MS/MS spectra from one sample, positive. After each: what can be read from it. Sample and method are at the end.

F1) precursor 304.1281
103.031/89
125.091/68
130.061/999 <C4H8N3O2+ (loss of C11H10O2)>
147.074/262
158.056/140 <C5H8N3O3+ (loss of C10H10O)>
159.058/61
198.023/72
213.107/74
241.094/100 <C14H13N2O2+ (loss of CH5NO2)>
266.040/68
273.085/81 <C14H13N2O4+ (loss of CH5N)>
302.181/94
302.215/74
304.130/192 <precursor>
Assignment: Best ion formula, uncertain: C15H18N3O4+. Retention 143 s.
Structure candidates for C15H17N3O4 [M+H]+, most likely first: indol-3-ylacetylglutamine, NC(=O)CCC(NC(=O)Cc1c[nH]c2ccccc12)C(=O)O 39%; not listed 61%

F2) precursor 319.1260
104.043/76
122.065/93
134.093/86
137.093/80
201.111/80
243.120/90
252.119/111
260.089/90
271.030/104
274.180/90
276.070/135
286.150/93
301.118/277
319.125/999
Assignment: Best ion formula, uncertain: C14H20N2NaO5+. A better scan would help confirm this. Retention 145 s.

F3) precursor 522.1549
149.067/24
166.084/39 <C9H12NO2+>
198.055/40
199.059/11
313.139/13
328.114/11
329.110/11
346.122/181
347.122/33
374.092/71
375.095/17
376.091/15
489.174/15
522.155/999 <precursor>
Assignment: Best ion formula, uncertain: C23H28N3O9S+. Retention 149 s.

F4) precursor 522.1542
149.066/36
166.084/45
198.058/67
313.141/48
328.109/40
343.110/31
344.112/26
346.121/316 <C17H20N3O3S+ (loss of C6H8O6)>
347.129/61
374.089/220 <C15H20NO8S+ (loss of C8H8N2O)>
375.099/41
489.158/25
520.140/25
522.154/999 <precursor>
Assignment: Best ion formula, uncertain: C23H28N3O9S+. Retention 150 s.

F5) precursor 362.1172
124.068/54
177.996/36
196.038/90
214.053/147 <C9H12NO3S+ (*[S+]([O-])Cc1ncc(CO)c(OC)c1C)>
278.094/37 <C13H16N3O2S+ (loss of C4H4O2)>
296.103/37
310.119/69
311.118/69
329.137/76
344.107/530 <C17H18N3O3S+ (loss of H2O)>
345.106/92
346.097/46
360.103/253
362.117/999 <precursor>
Assignment: Likely 5-hydroxyomeprazole, COc1ccc2nc([S+]([O-])Cc3ncc(CO)c(OC)c3C)[nH]c2c1 (C17H19N3O4S, [M+H]+). Likely class: Benzimidazoles. A better scan would help confirm this. Retention 150 s.
Structure candidates for C17H19N3O4S [M+H]+, most likely first: 5-hydroxyomeprazole, COc1ccc2nc([S+]([O-])Cc3ncc(CO)c(OC)c3C)[nH]c2c1 71%; COc1ccc2nc([S+]([O-])Cc3c(C)c(OC)c(C)c[n+]3[O-])[nH]c2c1 10%; not listed 19%

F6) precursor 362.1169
149.073/83 <C5H13N2OS+>
153.124/56
163.072/70 <C5H11N2O4+ (loss of C12H9NS)>
165.110/52
167.102/50
168.069/47 <C5H14NO3S+ (loss of C12H6N2O)>
169.128/46
214.047/79 <C12H8NO3+ (loss of C5H12N2OS)>
288.932/60
312.046/57
329.140/105
344.107/562 <C17H18N3O3S+ (loss of H2O)>
360.103/212
362.118/999 <precursor>
Assignment: [M+H]+ of C17H19N3O4S; best candidate, uncertain: 5-hydroxyomeprazole, COc1ccc2nc([S+]([O-])Cc3ncc(CO)c(OC)c3C)[nH]c2c1. Likely class: Benzimidazoles. A better scan would help confirm this. Retention 151 s.
Structure candidates for C17H19N3O4S [M+H]+, most likely first: 5-hydroxyomeprazole, COc1ccc2nc([S+]([O-])Cc3ncc(CO)c(OC)c3C)[nH]c2c1 53%; COc1ccc2nc([S+]([O-])Cc3c(C)c(OC)c(C)c[n+]3[O-])[nH]c2c1 12%; not listed 35%

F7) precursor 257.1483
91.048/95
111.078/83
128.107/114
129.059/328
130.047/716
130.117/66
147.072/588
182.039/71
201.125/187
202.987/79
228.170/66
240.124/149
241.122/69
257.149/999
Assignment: The ion is C12H21N2O4+. Much of the strong signal is not assigned to this ion. Retention 154 s.

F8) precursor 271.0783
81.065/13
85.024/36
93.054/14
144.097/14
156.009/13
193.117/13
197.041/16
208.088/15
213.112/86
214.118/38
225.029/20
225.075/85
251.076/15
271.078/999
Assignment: The ion is C10H16NaO7+. A better scan would help confirm this. Retention 155 s.

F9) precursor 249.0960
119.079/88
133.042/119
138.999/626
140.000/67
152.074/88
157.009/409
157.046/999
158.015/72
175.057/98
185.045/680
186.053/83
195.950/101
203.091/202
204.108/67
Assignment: The ion is C10H17O7+. A better scan would help confirm this. Much of the strong signal is not assigned to this ion. Retention 156 s.

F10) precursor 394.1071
149.068/40
163.070/43 <C5H11N2O4+>
181.083/109
183.098/43
199.094/48
201.112/61
221.079/61 <C12H13O4+ (loss of C5H7N3O2S)>
279.100/66
296.103/72
312.133/283 <C17H18N3O3+ (loss of H2O3S)>
330.146/45 <C17H20N3O4+ (loss of O2S)>
376.098/593 <C17H18N3O5S+ (loss of H2O)>
377.101/67
394.107/999 <precursor>
Assignment: Best ion formula, uncertain: C17H20N3O6S+. Another ion of the same compound would help confirm this. Retention 156 s.

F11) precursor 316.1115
127.109/29
136.071/73
137.073/45
138.084/27
149.067/213
150.061/38
154.082/30
166.025/26
168.045/318 <C11H6NO+ (loss of C5H12N2OS)>
169.050/29
199.079/21 <C10H15O2S+ (loss of C6H3N3)>
283.128/120
284.134/48
316.111/999 <precursor>
Assignment: C16H18N3O2S+; most likely C16H17N3O2S as [M+H]+. No structure assigned. Likely class: Benzimidazoles. Retention 156 s.
Structure candidates for C16H17N3O2S [M+H]+, most likely first: Omeprazole 4-desmethylthioether, COc1ccc2nc(SCc3[nH]cc(C)c(=O)c3C)[nH]c2c1 30%; COc1ccc2nc(S(=O)Cc3ncc(C)cc3C)[nH]c2c1 10%; COc1ccc2nc(SCc3ncc(CO)cc3C)[nH]c2c1 (in silico) 7%; COc1ccc2nc(SCc3nccc(OC)c3C)[nH]c2c1 6%; not listed 47%

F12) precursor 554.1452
149.067/51
166.083/39 <C4H12N3O4+>
280.102/44 <C10H18NO8+>
281.114/40
296.138/86 <C17H18N3O2+>
300.164/37
314.151/91
360.102/370
361.104/77
378.111/395 <C17H20N3O5S+ (loss of C6H8O6)>
379.118/79
380.110/49
404.064/36
554.145/999 <precursor>
Assignment: C23H28N3O11S+; most likely C23H27N3O11S as [M+H]+. No structure assigned. Likely class: Benzimidazoles. Retention 158 s.

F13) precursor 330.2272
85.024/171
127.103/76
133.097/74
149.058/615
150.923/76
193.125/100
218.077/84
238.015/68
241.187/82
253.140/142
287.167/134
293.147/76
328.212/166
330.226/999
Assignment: Best ion formula, uncertain: C17H32NO5+. A better scan would help confirm this. Retention 160 s.

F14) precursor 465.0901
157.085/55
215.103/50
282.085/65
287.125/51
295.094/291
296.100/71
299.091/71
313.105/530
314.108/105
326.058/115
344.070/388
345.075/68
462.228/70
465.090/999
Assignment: Tentative formulas, best first: C19H21N4O6S2+ (90% of fragment height). Retention 161 s.

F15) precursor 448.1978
159.025/34
170.057/32
199.110/36 <C14H15O+>
201.126/68 <C14H17O+>
202.127/12
227.140/38 <C16H19O+>
228.143/14
271.115/13 <C13H19O6+ (loss of C10H11NO2)>
272.164/284 <C17H22NO2+ (loss of C6H8O6)>
273.169/41
274.144/18 <C16H20NO3+ (loss of C7H10O5)>
401.106/12
445.986/12
448.196/999 <precursor>
Assignment: Best ion formula, uncertain: C23H30NO8+. A better scan would help confirm this. Retention 164 s.

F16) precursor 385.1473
137.097/62 <C9H13O+>
141.001/64 <C2H5O7+>
148.124/56
159.115/68
185.113/80 <C8H18NaO3+>
199.022/68
204.088/70
209.113/999 <C10H18NaO3+ (loss of C6H8O6)>
210.114/105
211.126/109
280.132/66
281.055/66
354.138/68
385.146/522 <precursor>
Assignment: C16H26NaO9+; most likely C16H26O9 as [M+Na]+. No structure assigned. A better scan would help confirm this. Retention 164 s.

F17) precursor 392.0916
137.081/39
149.069/115 <C8H9N2O+>
150.049/82 <C3H8N3O4+>
173.092/39 <C7H13N2O3+>
180.064/55 <C9H10NO3+>
180.082/39
182.078/54
195.022/138
198.075/155 <C9H12NO4+ (loss of C8H6N2O2S)>
199.080/88
233.128/34
244.023/117
328.128/179 <C17H18N3O4+ (loss of O2S)>
392.091/999 <precursor>
Assignment: Best ion formula, uncertain: C17H18N3O6S+. Retention 165 s.
Structure candidates for C17H17N3O6S [M+H]+, most likely first: COc1ccc2nc(S(=O)Cc3ncc(C(=O)O)c(OC)c3CO)[nH]c2c1 (in silico) 4%; COc1ccc2nc(S(=O)Cc3c(C(=O)O)c(OC)c(C)c[n+]3[O-])[nH]c2c1 (in silico) 3%; COc1cc(O)c2nc(S(=O)Cc3ncc(C(=O)O)c(OC)c3C)[nH]c2c1 (in silico) 3%; not listed 90%

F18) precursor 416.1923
122.022/54
141.016/110
159.030/57 <C6H7O5+>
159.114/340
205.120/999 <C13H17O2+>
205.152/54
206.125/199
240.160/143 <C13H22NO3+ (loss of C6H8O6)>
274.122/104
283.121/140
292.129/99
353.141/71
363.149/100
367.043/54
Assignment: C19H30NO9+; most likely C19H26O9 as [M+NH4]+. No structure assigned. A better scan would help confirm this. Retention 167 s.

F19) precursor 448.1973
141.014/58
159.029/32
199.108/33
201.125/59 <C14H17O+>
202.130/23
227.145/38
261.113/25
272.164/999 <C17H22NO2+ (loss of C6H8O6)>
273.099/23
273.168/90
274.109/22
314.176/30
448.197/733 <precursor>
Assignment: C23H30NO8+; most likely C23H29NO8 as [M+H]+. No structure assigned. Retention 168 s.

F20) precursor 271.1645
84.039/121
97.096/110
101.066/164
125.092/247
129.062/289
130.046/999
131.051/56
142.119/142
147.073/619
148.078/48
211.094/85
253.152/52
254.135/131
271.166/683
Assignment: The ion is C13H23N2O4+. A better scan would help confirm this. Much of the strong signal is not assigned to this ion. Retention 168 s.

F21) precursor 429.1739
141.013/25
159.028/26
163.071/22
191.104/232 <C10H16NaO2+>
199.021/24
219.100/80
233.155/35
235.101/22
253.140/999 <C12H22NaO4+ (loss of C6H8O6)>
254.141/109
255.134/30
409.183/27
429.173/737 <precursor>
Assignment: C18H30NaO10+; most likely C18H30O10 as [M+Na]+. No structure assigned. Retention 168 s.

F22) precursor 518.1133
168.068/11
203.034/47
205.034/17
296.049/12
297.058/20 <C17H11ClFN2+>
324.069/461 <C18H12ClFN3+ (loss of C6H10O7)>
325.072/102
326.068/140
327.070/22
342.080/214 <C18H14ClFN3O+ (loss of C6H8O6)>
343.083/47
344.077/62
345.084/13
518.113/999 <precursor>
Assignment: Tentatively 1-hydroxymidazolam beta-glucuronide, O=C(O)C1OC(OCc2ncc3n2-c2ccc(Cl)cc2C(c2ccccc2F)=NC3)C(O)C(O)C1O or a related isomer (C24H21ClFN3O7, [M+H]+). Likely class: Benzodiazepines. Retention 169 s.
Structure candidates for C24H21ClFN3O7 [M+H]+, most likely first: 1-hydroxymidazolam beta-glucuronide, O=C(O)C1OC(OCc2ncc3n2-c2ccc(Cl)cc2C(c2ccccc2F)=NC3)C(O)C(O)C1O 67%; 4-hydroxymidazolam beta-glucuronide, Cc1ncc2n1-c1ccc(Cl)cc1C(c1ccccc1F)=NC2OC1OC(C(=O)O)C(O)C(O)C1O 5%; not listed 28%

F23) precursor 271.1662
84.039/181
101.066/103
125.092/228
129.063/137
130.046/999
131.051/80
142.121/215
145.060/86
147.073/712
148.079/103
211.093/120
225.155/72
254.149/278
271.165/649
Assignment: C13H23N2O4+; most likely C13H22N2O4 as [M+H]+. No structure assigned. Much of the strong signal is not assigned to this ion. Retention 169 s.

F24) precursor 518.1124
176.023/14
203.036/35
204.040/9
296.050/11
297.059/24 <C17H11ClFN2+>
324.070/441 <C18H12ClFN3+ (loss of C6H10O7)>
325.073/88
326.066/124
327.068/22
342.079/214 <C18H14ClFN3O+ (loss of C6H8O6)>
343.085/28
344.078/54
345.083/11
518.112/999 <precursor>
Assignment: Tentatively 1-hydroxymidazolam beta-glucuronide, O=C(O)C1OC(OCc2ncc3n2-c2ccc(Cl)cc2C(c2ccccc2F)=NC3)C(O)C(O)C1O or a related isomer (C24H21ClFN3O7, [M+H]+). Likely class: Benzodiazepines. Retention 170 s.
Structure candidates for C24H21ClFN3O7 [M+H]+, most likely first: 1-hydroxymidazolam beta-glucuronide, O=C(O)C1OC(OCc2ncc3n2-c2ccc(Cl)cc2C(c2ccccc2F)=NC3)C(O)C(O)C1O 67%; 4-hydroxymidazolam beta-glucuronide, Cc1ncc2n1-c1ccc(Cl)cc1C(c1ccccc1F)=NC2OC1OC(C(=O)O)C(O)C(O)C1O 5%; not listed 28%

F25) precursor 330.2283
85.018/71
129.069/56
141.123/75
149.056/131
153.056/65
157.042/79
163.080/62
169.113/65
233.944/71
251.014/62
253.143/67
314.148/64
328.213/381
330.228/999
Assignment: Best ion formula, uncertain: C17H32NO5+. A better scan would help confirm this. Retention 170 s.

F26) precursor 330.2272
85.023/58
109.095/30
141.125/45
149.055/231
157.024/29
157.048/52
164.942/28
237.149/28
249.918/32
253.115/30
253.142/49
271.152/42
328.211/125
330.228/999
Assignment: The ion is C17H32NO5+. A better scan would help confirm this. Retention 171 s.

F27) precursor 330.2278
85.026/60
109.096/107
127.076/48 <C7H11O2+>
145.102/54 <C11H13+ (loss of C6H19NO5)>
149.058/402 <C9H9O2+ (loss of C8H23NO3)>
169.123/56 <C10H17O2+ (loss of C7H15NO3)>
212.938/46
219.134/52
253.145/141 <C14H21O4+ (loss of C3H11NO)>
266.988/44
269.124/54
311.127/56
328.212/229
330.226/999 <precursor>
Assignment: The ion is C17H32NO5+. A better scan would help confirm this. Retention 172 s.

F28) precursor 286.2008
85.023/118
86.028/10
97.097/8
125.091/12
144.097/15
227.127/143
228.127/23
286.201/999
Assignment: The ion is C15H28NO4+. A better scan would help confirm this. Retention 173 s.

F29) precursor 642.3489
199.155/138
286.947/110
337.251/269 <C24H33O+>
338.256/114
412.284/999
413.302/386 <C27H41O3+>
414.306/110
430.297/455 <C26H40NO4+>
431.294/313
448.304/258 <C26H42NO5+ (loss of C6H10O7)>
449.309/145 <C23H45O8+ (loss of C9H7NO4)>
466.317/296 <C26H44NO6+ (loss of C6H8O6)>
597.392/103
602.130/117
Assignment: C32H52NO12+; most likely C32H51NO12 as [M+H]+. No structure assigned. Likely class: Steroids and steroid derivatives. Retention 173 s.
Structure candidates for C32H51NO12 [M+H]+, most likely first: CC(CCC(=O)NCC(=O)O)C1CCC2C3C(O)CC4CC(OC5OC(C(=O)O)C(O)C(O)C5O)CCC4(C)C3CC(O)C12C 39%; CC(CCC(=O)NCC(=O)O)C1CCC2C3CCC4CC(OC5OC(C(=O)O)C(O)C(O)C5O)CC(O)C4(C)C3CC(O)C12C 7%; not listed 54%

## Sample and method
Species: Homo sapiens
Mass spectrometer: maXis
This injection: clinical group: healthy; material: urine
Dataset: DrugMetabolism
Repository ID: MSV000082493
